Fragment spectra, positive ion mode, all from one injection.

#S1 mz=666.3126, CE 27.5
70.0651 | 1.000 = C4H8N+
84.0443 | 0.139 = C4H6NO+
86.0963 | 0.173 = C5H12N+
91.0540 | 0.046 = C7H7+
98.0598 | 0.060 = C5H8NO+
118.0648 | 0.136 = C8H8N+
120.0805 | 0.045 = C8H10N+
136.0756 | 0.053 = C8H10NO+
146.0599 | 0.224 = C9H8NO+
172.1117 | 0.233 = C12H14N+
183.1488 | 0.052 = C10H19N2O+
216.1256 | 0.050
236.1066 | 0.061 = C16H14NO+
275.1022 | 0.051 = C14H15N2O4+
356.1966 | 0.058 = C20H26N3O3+
553.2289 | 0.083 = C28H33N4O8+
648.3027 | 0.101 = C34H42N5O8+ (H2O lost)
666.3119 | 0.311 = C34H44N5O9+ precursor
Identity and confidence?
Likely formula C34H43N5O9 ([M+H]+, ion C34H44N5O9+).

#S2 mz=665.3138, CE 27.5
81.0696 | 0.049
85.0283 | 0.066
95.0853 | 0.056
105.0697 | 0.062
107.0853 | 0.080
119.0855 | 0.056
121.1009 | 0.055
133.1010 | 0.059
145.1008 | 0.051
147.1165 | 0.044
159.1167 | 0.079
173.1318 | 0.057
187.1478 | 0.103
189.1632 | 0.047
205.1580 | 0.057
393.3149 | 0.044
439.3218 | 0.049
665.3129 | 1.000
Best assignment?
By mass alone: 173.1318 C13H17+, 159.1167 C12H15+, 147.1165 C11H15+, 145.1008 C11H13+, 133.1010 C10H13+, 121.1009 C9H13+, 119.0855 C9H11+, 107.0853 C8H11+, 105.0697 C8H9+, 95.0853 C7H11+, 85.0283 C4H5O2+, 81.0696 C6H9+.

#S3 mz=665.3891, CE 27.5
85.0282 | 0.537 = C4H5O2+
95.0853 | 0.559 = C7H11+
105.0697 | 0.620 = C8H9+
107.0854 | 0.572 = C8H11+
119.0852 | 0.588 = C9H11+
121.1009 | 0.573 = C9H13+
133.1009 | 0.671 = C10H13+
145.1009 | 0.549 = C11H13+
147.1167 | 0.508 = C11H15+
159.1165 | 0.570 = C12H15+
173.1321 | 0.680 = C13H17+
187.1477 | 1.000 = C14H19+
189.1635 | 0.685 = C14H21+
205.1584 | 0.780 = C14H21O+
233.1531 | 0.531 = C15H21O2+
393.3148 | 0.674 = C28H41O+
439.3190 | 0.573 = C29H43O3+
467.3144 | 0.533 = C30H43O4+
Which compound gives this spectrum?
[M+H]+ of C36H56O11; probably Ilexsaponin A1, CC1CCC2(C(=O)OC3OC(CO)C(O)C(O)C3O)CCC3(C)C(=CCC4C5(C)CCC(O)C(C)(C(=O)O)C5CCC43C)C2C1(C)O or a near isomer.
Ranked candidates for C36H56O11 [M+H]+: 0.07 Medicagenic acid 3-O-beta-D-glucoside, CC1(C)CCC2(C(=O)O)CCC3(C)C(=CCC4C5(C)CC(O)C(OC6OC(CO)C(O)C(O)C6O)C(C)(C(=O)O)C5CCC43C)C2C1 | 0.04 Ilexsaponin A1, CC1CCC2(C(=O)OC3OC(CO)C(O)C(O)C3O)CCC3(C)C(=CCC4C5(C)CCC(O)C(C)(C(=O)O)C5CCC43C)C2C1(C)O | 0.89 other

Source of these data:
Study organism: Manihot esculenta
Instrument: Q Exactive
Title: Reference metabolome of Manihot esculenta, several tissues, redundant spectra removed
